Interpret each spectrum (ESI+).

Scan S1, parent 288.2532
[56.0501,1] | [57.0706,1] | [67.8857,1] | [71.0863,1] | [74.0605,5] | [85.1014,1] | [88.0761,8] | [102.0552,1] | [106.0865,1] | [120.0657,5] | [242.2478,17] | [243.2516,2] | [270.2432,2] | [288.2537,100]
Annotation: C16H34NO3+; most likely C16H33NO3 as [M+H]+. No structure assigned. RT 19.6 min.
Ranked candidates for C16H33NO3 [M+H]+: 2-[dodecyl(2-hydroxyethyl)amino]acetic acid, CCCCCCCCCCCCN(CCO)CC(=O)O, p=25%; none of these, p=75%
Fragment ions: 288.2537: precursor; 270.2432: C16H32NO2+ (H2O lost); 242.2478: C15H32NO+ (CH2O2 lost); 120.0657: C4H10NO3+; 106.0865: C4H12NO2+; 102.0552: C4H8NO2+; 88.0761: C4H10NO+; 74.0605: C3H8NO+; 71.0863: C5H11+; 57.0706: C4H9+

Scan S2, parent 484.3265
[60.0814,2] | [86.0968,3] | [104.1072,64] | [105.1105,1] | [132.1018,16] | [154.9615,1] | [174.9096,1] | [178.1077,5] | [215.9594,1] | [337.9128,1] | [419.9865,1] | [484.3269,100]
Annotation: [M+H]+ of C26H45NO7; a weak lead is CCC=CCC=CCC=CCCCCCC(=O)OCC(O)COC(OCC[N+](C)(C)C)C(=O)[O-] or something close to it. RT 19.6 min.
Ranked candidates for C26H45NO7 [M+H]+: CCC=CCC=CCC=CCCCCCC(=O)OCC(O)COC(OCC[N+](C)(C)C)C(=O)[O-], p=54%; none of these, p=46%
Fragment ions: 484.3269: precursor; 178.1077: C7H16NO4+; 132.1018: C6H14NO2+; 104.1072: C5H14NO+; 86.0968: C5H12N+

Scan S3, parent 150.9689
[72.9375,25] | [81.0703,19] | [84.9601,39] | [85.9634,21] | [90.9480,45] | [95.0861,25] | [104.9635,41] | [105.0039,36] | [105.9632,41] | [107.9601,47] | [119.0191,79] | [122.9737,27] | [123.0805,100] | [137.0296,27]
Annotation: Mass differences fit CO to 122.9737, CH2O2 to 104.9635, C2H4O2 to 90.9480. RT 19.6 min.

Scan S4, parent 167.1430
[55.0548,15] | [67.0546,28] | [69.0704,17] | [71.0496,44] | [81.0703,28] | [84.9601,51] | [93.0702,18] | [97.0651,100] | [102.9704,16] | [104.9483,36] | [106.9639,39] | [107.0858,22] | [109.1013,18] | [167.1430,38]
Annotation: C11H19O+; most likely C11H18O as [M+H]+. No structure assigned. RT 19.6 min.
Ranked candidates for C11H18O [M+H]+: undeca-3,5-dien-2-one, CCCCCC=CC=CC(C)=O, p=13%; undeca-1,3,5-trien-1-ol, CCCCCC=CC=CC=CO, p=7%; none of these, p=80%
Fragment ions: 167.1430: precursor; 109.1013: C8H13+ (C3H6O lost); 107.0858: C8H11+ (C3H8O lost); 97.0651: C6H9O+ (C5H10 lost); 93.0702: C7H9+ (C4H10O lost); 81.0703: C6H9+ (C5H10O lost); 71.0496: C4H7O+ (C7H12 lost); 69.0704: C5H9+ (C6H10O lost); 67.0546: C5H7+; 55.0548: C4H7+

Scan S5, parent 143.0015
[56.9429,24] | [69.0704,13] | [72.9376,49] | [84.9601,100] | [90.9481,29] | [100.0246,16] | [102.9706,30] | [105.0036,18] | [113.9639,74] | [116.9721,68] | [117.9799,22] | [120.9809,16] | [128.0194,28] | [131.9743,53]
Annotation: Likely inorganic or metal-containing ion. RT 19.7 min.

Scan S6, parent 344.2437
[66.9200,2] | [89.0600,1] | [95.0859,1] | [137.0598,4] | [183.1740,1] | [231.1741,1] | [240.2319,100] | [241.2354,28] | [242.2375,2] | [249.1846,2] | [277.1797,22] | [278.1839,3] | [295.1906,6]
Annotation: Best ion formula, uncertain: C18H34NO5+. RT 19.8 min.
Fragment ions: 295.1906: C17H27O4+ (CH7NO lost); 277.1797: C17H25O3+ (CH9NO2 lost); 240.2319: C15H30NO+; 137.0598: C8H9O2+

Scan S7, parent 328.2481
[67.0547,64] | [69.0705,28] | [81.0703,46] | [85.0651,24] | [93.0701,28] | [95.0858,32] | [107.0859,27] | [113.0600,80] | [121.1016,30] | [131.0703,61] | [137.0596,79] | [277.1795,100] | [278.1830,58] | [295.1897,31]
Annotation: C18H34NO4+; most likely C18H30O4 as [M+NH4]+. No structure assigned. RT 19.8 min.
Fragment ions: 137.0596: C8H9O2+; 131.0703: C6H11O3+; 121.1016: C9H13+; 113.0600: C6H9O2+; 107.0859: C8H11+; 95.0858: C7H11+; 93.0701: C7H9+; 85.0651: C5H9O+; 81.0703: C6H9+; 69.0705: C5H9+; 67.0547: C5H7+

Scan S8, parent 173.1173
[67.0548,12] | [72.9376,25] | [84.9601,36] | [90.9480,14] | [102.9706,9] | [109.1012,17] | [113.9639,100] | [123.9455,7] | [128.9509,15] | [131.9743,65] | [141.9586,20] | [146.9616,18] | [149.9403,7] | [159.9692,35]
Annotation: C9H17O3+; most likely C9H16O3 as [M+H]+. No structure assigned. Much of the strong signal is not assigned to this ion. RT 19.8 min.

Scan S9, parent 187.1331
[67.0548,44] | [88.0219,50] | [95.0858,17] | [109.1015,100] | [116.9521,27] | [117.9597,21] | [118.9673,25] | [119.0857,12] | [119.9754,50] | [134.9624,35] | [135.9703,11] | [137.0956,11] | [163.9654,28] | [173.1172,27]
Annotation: Fragments with one fitting formula: 109.1015 C8H13+, 95.0858 C7H11+, 67.0548 C5H7+. RT 19.8 min.

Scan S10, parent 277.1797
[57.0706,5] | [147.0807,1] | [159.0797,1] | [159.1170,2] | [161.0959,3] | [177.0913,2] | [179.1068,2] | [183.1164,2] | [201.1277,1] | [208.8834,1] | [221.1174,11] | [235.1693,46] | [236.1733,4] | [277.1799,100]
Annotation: C17H25O3+; most likely C17H24O3 as [M+H]+. No structure assigned. RT 20.0 min.
Ranked candidates for C17H24O3 [M+H]+: (2,6-ditert-butyl-4-formylphenyl) acetate, CC(=O)Oc1c(C(C)(C)C)cc(C=O)cc1C(C)(C)C, p=9%; (3,6-ditert-butyl-2-formylphenyl) acetate, CC(=O)Oc1c(C(C)(C)C)ccc(C(C)(C)C)c1C=O, p=4%; C=C1C(C2C(CCC(C)=O)C2(C)C)=CCC1OC(C)=O, p=4%; none of these, p=83%
Fragment ions: 277.1799: precursor; 235.1693: C15H23O2+ (C2H2O lost); 221.1174: C13H17O3+ (C4H8 lost); 183.1164: C14H15+ (C3H10O3 lost); 161.0959: C11H13O+; 159.1170: C12H15+; 57.0706: C4H9+

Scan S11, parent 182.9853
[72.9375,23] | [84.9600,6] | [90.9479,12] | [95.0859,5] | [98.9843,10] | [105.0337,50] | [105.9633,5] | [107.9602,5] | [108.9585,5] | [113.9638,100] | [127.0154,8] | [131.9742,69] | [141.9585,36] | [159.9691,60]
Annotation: Likely inorganic or metal-containing ion. RT 20.0 min.

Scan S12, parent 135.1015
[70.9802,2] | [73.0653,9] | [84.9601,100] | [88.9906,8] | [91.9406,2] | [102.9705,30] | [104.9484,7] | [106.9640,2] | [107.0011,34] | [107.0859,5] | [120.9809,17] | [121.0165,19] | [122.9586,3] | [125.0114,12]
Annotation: Composition C6H15O3+; not identified further. Much of the strong signal is not assigned to this ion. RT 20.0 min.

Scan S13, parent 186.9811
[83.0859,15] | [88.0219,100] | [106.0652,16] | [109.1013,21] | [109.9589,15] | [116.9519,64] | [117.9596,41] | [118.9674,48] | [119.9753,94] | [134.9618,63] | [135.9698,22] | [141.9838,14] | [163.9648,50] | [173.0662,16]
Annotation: Unknown. RT 20.1 min.

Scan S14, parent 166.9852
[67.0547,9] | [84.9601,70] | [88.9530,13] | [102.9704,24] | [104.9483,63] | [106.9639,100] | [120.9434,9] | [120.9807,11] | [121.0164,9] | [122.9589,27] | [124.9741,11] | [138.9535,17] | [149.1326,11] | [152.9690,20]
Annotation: Likely inorganic or metal-containing ion. RT 20.1 min.

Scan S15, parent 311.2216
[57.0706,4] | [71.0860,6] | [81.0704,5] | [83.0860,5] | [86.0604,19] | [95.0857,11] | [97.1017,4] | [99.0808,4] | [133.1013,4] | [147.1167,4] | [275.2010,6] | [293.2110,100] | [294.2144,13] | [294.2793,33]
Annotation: Best ion formula, uncertain: C18H31O4+. RT 20.1 min.
Fragment ions: 293.2110: C18H29O3+ (H2O lost); 275.2010: C18H27O2+ (2 H2O lost); 133.1013: C10H13+; 99.0808: C6H11O+; 95.0857: C7H11+; 83.0860: C6H11+; 81.0704: C6H9+; 71.0860: C5H11+

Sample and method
Organism: Pavona decussata
Mass spectrometer: ThermoTM Q-ExactiveTM mass spectrometer
Preparation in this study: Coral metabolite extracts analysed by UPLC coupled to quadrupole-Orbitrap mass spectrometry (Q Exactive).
Material: coral
Title: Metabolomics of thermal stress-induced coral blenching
